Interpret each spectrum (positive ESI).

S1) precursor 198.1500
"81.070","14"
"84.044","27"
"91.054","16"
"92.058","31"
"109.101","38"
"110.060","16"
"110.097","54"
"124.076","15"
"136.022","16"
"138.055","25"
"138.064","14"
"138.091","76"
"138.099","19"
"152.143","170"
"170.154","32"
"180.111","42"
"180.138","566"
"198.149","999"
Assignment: Neutral losses: H2O to 180.138, CH2O2 to 152.143. Small ions: 170.154 C10H20NO+, 152.143 C10H18N+, 138.091 C8H12NO+, 110.097 C7H12N+, 109.101 C8H13+. It comes off at 331 s.

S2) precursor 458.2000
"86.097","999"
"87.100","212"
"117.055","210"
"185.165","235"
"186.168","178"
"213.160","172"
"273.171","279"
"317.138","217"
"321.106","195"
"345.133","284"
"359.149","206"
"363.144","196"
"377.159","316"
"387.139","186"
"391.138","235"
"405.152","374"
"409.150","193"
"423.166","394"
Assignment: Small ions: 117.055 C5H9O3+, 86.097 C5H12N+. It comes off at 332 s.

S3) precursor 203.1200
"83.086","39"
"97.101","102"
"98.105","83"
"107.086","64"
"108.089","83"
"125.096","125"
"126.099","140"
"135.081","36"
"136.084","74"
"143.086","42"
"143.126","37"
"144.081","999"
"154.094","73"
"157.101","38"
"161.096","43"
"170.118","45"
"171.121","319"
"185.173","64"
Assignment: Small ions: 125.096 C8H13O+, 97.101 C7H13+. It comes off at 334 s.

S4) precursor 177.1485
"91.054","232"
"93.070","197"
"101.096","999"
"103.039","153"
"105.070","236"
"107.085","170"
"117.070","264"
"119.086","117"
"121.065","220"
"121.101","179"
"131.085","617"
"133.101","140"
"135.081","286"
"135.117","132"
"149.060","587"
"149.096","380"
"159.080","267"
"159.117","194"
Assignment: C9H21O3+; most likely C9H20O3 as [M+H]+. No structure assigned. It comes off at 334 s.

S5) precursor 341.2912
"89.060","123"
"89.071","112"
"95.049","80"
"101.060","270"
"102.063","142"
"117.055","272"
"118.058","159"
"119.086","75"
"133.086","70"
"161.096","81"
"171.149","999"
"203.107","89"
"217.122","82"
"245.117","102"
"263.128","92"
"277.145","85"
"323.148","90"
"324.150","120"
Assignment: Ion formula probably C18H37N4O2+. Estimated probability 0.88. It comes off at 335 s.
Peak formulas, by exact mass: 89.071 C3H9N2O+; 95.049 C6H7O+; 101.060 C5H9O2+; 119.086 C9H11+; 161.096 C11H13O+; 171.149 C9H19N2O+

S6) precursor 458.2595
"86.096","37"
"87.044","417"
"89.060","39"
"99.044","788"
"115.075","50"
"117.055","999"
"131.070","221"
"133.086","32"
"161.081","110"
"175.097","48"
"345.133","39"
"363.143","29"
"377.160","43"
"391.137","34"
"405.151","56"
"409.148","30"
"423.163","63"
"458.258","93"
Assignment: [M+NH4]+ of C19H36O11; a weak lead is COC(=O)CCOCCOCCOCCOCCOCCOCCOCC(=O)OC or something close to it. Estimated probability 0.50. It comes off at 338 s.
Chance of each structure for C19H36O11 [M+NH4]+: 22% COC(=O)CCOCCOCCOCCOCCOCCOCCOCCC(=O)O; 14% COC(=O)CCOCCOCCOCCOCCOCCOCCOCC(=O)OC; 64% not listed
Peak formulas, by exact mass: 87.044 C4H7O2+; 99.044 C5H7O2+; 115.075 C6H11O2+; 117.055 C5H9O3+; 131.070 C6H11O3+; 161.081 C7H13O4+; 175.097 C8H15O4+; 458.258 C19H40NO11+ precursor

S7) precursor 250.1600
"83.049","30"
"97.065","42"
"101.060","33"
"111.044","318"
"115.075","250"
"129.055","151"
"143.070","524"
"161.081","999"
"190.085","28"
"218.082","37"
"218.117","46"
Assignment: Small ions: 115.075 C6H11O2+. It comes off at 340 s.

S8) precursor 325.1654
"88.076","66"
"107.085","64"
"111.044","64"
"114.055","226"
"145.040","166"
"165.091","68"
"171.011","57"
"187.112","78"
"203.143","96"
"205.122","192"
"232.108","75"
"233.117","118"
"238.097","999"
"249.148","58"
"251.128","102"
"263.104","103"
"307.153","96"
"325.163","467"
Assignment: Reads as calcium adduct ion (CaC12H28N3O3Na+). Estimated probability 0.56. It comes off at 341 s.

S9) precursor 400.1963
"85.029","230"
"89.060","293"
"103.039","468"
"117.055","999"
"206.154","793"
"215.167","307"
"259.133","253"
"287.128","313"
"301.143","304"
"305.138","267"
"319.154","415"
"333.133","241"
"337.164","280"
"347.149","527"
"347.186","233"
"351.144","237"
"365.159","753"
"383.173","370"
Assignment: The ion is C19H30NO8+. This scan alone may not settle the call. Estimated probability 0.97. It comes off at 341 s.
Peak formulas, by exact mass: 85.029 C4H5O2+; 89.060 C4H9O2+; 103.039 C4H7O3+; 117.055 C5H9O3+; 206.154 C13H20NO+; 215.167 C15H21N+•; 259.133 C16H19O3+; 287.128 C17H19O4+; 301.143 C18H21O4+; 305.138 C17H21O5+; 319.154 C18H23O5+; 333.133 C18H21O6+; 337.164 C18H25O6+; 347.149 C19H23O6+; 351.144 C18H23O7+; 365.159 C19H25O7+

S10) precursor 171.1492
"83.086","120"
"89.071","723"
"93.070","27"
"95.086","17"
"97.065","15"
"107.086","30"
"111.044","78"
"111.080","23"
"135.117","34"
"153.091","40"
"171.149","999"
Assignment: C9H19N2O+; most likely C9H18N2O as [M+H]+. No structure assigned. Estimated probability 0.90. It comes off at 343 s.
Chance of each structure for C9H18N2O [M+H]+: 14% 3-Cyclohexyl-1,1-dimethylurea, CN(C)C(=O)NC1CCCCC1; 5% 1-Cyclohexyl-3-ethylurea, CCNC(=O)NC1CCCCC1; 81% not listed
Peak formulas, by exact mass: 83.086 C6H11+; 89.071 C3H9N2O+; 107.086 C8H11+; 171.149 C9H19N2O+ precursor

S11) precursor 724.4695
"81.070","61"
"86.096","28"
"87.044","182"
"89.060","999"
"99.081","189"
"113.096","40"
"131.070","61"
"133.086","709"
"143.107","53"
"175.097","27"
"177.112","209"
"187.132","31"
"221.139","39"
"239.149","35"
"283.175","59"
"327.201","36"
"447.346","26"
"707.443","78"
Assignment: C32H70NO16+; most likely C32H66O16 as [M+NH4]+. No structure assigned. Estimated probability 0.80. It comes off at 343 s.
Peak formulas, by exact mass: 81.070 C6H9+; 87.044 C4H7O2+; 89.060 C4H9O2+; 99.081 C6H11O+; 113.096 C7H13O+; 131.070 C6H11O3+; 133.086 C6H13O3+; 143.107 C8H15O2+; 177.112 C8H17O4+; 283.175 C12H27O7+; 707.443 C32H67O16+

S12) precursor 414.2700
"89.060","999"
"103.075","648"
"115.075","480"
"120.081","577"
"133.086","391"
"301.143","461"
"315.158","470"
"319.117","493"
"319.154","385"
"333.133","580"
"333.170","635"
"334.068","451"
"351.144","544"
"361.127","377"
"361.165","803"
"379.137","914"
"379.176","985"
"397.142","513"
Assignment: The ion is C18H40NO9+. This scan alone may not settle the call. Some main peaks are unassigned, so the spectrum may be mixed. It comes off at 344 s.

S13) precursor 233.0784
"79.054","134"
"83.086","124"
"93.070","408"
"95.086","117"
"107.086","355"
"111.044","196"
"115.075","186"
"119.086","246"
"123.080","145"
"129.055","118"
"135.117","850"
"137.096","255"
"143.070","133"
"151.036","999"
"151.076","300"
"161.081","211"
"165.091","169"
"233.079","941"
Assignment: C11H14NaO4+; most likely C11H14O4 as [M+Na]+. No structure assigned. This scan alone may not settle the call. Estimated probability 0.87. It comes off at 344 s.
Peak formulas, by exact mass: 79.054 C6H7+; 83.086 C6H11+; 93.070 C7H9+; 95.086 C7H11+; 107.086 C8H11+; 111.044 C6H7O2+; 115.075 C6H11O2+; 119.086 C9H11+; 123.080 C8H11O+; 129.055 C6H9O3+; 137.096 C9H13O+; 143.070 C7H11O3+; 151.036 C6H8NaO3+; 151.076 C9H11O2+; 161.081 C7H13O4+; 165.091 C10H13O2+; 233.079 C11H14NaO4+ precursor

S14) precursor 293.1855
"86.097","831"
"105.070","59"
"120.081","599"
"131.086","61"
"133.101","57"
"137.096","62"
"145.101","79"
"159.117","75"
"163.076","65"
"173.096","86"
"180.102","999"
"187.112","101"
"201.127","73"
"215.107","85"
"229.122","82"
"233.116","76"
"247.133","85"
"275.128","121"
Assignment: [M+H]+ of C16H24N2O3; a weak lead is COC(=O)C(Cc1ccccc1)NC(=O)C(N)CC(C)C or something close to it. Estimated probability 0.52. It comes off at 344 s.
Chance of each structure for C16H24N2O3 [M+H]+: 39% COC(=O)C(Cc1ccccc1)NC(=O)C(N)CC(C)C; 61% not listed
Peak formulas, by exact mass: 86.097 C5H12N+; 105.070 C8H9+; 120.081 C8H10N+; 131.086 C10H11+; 133.101 C10H13+; 137.096 C9H13O+; 145.101 C11H13+; 159.117 C12H15+; 163.076 C10H11O2+; 173.096 C12H13O+; 180.102 C10H14NO2+; 187.112 C13H15O+; 201.127 C14H17O+; 215.107 C14H15O2+; 229.122 C15H17O2+; 233.116 C14H17O3+; 247.133 C15H19O3+

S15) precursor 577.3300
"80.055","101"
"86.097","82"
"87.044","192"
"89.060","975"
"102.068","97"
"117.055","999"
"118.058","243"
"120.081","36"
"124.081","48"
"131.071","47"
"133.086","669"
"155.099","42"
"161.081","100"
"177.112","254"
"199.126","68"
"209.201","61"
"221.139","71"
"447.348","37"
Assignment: Small ions: 161.081 C7H13O4+, 133.086 C6H13O3+, 117.055 C5H9O3+, 89.060 C4H9O2+, 87.044 C4H7O2+, 86.097 C5H12N+. It comes off at 347 s.

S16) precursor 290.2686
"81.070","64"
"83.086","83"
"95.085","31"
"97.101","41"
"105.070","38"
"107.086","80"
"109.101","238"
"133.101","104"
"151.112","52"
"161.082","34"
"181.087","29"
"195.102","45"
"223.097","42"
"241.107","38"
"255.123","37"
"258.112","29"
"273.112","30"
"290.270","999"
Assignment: Ion formula probably C16H36NO3+. This scan alone may not settle the call. Estimated probability 0.59. It comes off at 350 s.
Peak formulas, by exact mass: 81.070 C6H9+; 83.086 C6H11+; 95.085 C7H11+; 97.101 C7H13+; 105.070 C8H9+; 107.086 C8H11+; 109.101 C8H13+; 133.101 C10H13+; 151.112 C10H15O+; 290.270 C16H36NO3+ precursor

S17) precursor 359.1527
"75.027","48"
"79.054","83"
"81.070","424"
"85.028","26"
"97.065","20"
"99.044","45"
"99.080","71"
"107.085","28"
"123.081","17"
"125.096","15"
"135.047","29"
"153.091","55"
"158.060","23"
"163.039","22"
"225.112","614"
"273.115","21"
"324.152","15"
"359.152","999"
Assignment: Ranked ion formulas (unconfirmed): C17H27O6S+ 0.77. The first would be C17H26O6S as [M+H]+. Under C17H27O6S+: main product ions: 225.112 C12H17O4+, 153.091 C9H13O2+, 135.047 C5H11O2S+, 107.085 C8H11+, 99.080 C6H11O+, 99.044 C5H7O2+, 85.028 C4H5O2+, 81.070 C6H9+, 79.054 C6H7+, 75.027 C3H7S+. It comes off at 351 s.

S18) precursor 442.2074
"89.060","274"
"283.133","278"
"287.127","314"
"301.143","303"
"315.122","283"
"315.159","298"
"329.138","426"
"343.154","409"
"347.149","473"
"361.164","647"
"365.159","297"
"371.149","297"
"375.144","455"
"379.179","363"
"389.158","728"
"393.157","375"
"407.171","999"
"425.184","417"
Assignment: C21H32NO9+; most likely C21H28O9 as [M+NH4]+. No structure assigned. Estimated probability 0.97. It comes off at 352 s.
Peak formulas, by exact mass: 89.060 C4H9O2+; 283.133 C18H19O3+; 301.143 C18H21O4+; 315.122 C18H19O5+; 315.159 C19H23O4+; 329.138 C19H21O5+; 343.154 C20H23O5+; 347.149 C19H23O6+; 361.164 C20H25O6+; 365.159 C19H25O7+; 371.149 C21H23O6+; 375.144 C20H23O7+

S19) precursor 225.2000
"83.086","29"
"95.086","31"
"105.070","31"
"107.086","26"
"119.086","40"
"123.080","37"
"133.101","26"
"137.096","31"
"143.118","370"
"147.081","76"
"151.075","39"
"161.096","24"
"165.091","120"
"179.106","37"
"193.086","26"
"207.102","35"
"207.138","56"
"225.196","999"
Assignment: Unknown. It comes off at 353 s.

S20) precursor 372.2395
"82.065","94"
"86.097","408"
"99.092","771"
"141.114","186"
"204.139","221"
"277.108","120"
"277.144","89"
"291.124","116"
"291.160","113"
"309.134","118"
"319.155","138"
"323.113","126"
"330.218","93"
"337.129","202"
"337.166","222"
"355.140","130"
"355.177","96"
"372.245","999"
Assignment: Small ions: 141.114 C6H13N4+, 99.092 C5H11N2+, 86.097 C5H12N+, 82.065 C5H8N+. Ranked ion formulas (unconfirmed): C20H30N5O2+ 0.10. It comes off at 355 s.

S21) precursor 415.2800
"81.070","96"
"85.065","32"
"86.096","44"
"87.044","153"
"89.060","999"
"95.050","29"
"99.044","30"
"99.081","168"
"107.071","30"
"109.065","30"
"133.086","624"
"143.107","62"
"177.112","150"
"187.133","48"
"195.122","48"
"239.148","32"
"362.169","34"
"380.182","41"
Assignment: Ion formula probably C21H39N2O6+. This ion alone may not settle the call. Estimated probability 0.52. It comes off at 355 s.
Peak formulas, by exact mass: 81.070 C6H9+; 86.096 C5H12N+; 87.044 C4H7O2+; 99.081 C6H11O+; 143.107 C8H15O2+; 187.133 C10H19O3+; 195.122 C8H19O5+

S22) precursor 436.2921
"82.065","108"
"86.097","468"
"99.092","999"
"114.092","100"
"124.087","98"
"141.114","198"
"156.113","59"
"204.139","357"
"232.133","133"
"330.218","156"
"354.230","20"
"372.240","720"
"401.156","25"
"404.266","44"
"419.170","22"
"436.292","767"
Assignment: Small ions: 156.113 C7H14N3O+, 141.114 C6H13N4+, 124.087 C6H10N3+, 114.092 C6H12NO+, 99.092 C5H11N2+, 86.097 C5H12N+, 82.065 C5H8N+. Ranked ion formulas (unconfirmed): C22H38N5O4+ 0.48. It comes off at 356 s.

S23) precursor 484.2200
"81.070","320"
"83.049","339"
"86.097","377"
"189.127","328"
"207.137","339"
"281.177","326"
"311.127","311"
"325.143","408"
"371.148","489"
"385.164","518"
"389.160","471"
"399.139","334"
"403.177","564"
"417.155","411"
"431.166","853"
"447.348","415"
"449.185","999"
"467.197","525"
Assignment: The ion is C23H34NO10+. Estimated probability 1.00. It comes off at 356 s.
Peak formulas, by exact mass: 81.070 C6H9+; 83.049 C5H7O+; 189.127 C13H17O+; 207.137 C13H19O2+; 281.177 C19H23NO+•; 325.143 C20H21O4+; 371.148 C21H23O6+; 385.164 C22H25O6+; 389.160 C21H25O7+; 417.155 C22H25O8+

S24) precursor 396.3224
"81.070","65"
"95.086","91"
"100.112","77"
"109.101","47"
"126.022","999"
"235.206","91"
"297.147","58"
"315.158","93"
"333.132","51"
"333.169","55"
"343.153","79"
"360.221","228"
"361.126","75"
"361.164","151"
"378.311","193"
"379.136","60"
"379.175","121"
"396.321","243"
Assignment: The ion is C22H42N3O3+. This scan alone may not settle the call. It comes off at 357 s.

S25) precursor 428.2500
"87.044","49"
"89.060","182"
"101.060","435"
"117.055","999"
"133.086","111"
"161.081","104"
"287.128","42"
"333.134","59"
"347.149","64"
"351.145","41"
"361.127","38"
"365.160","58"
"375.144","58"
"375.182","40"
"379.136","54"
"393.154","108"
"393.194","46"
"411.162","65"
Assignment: C18H38NO10+; most likely C18H34O10 as [M+NH4]+. No structure assigned. This scan alone may not settle the call. Estimated probability 0.83. It comes off at 358 s.
Chance of each structure for C18H34O10 [M+NH4]+: 6% COC(=O)COCCOCCOCCOCCOCCOCCOCC(C)=O (in silico); 5% CCOC(=O)CCOCCOCCOCCOCCOCCOCC(=O)OC; 89% not listed
Peak formulas, by exact mass: 87.044 C4H7O2+; 89.060 C4H9O2+; 101.060 C5H9O2+; 117.055 C5H9O3+; 133.086 C6H13O3+; 161.081 C7H13O4+

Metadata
Source given for the study: environmental samples
Acquired on: Q Exactive
Extract: solid-phase extraction (PPL)
Setting: coral reef, Moorea
Material: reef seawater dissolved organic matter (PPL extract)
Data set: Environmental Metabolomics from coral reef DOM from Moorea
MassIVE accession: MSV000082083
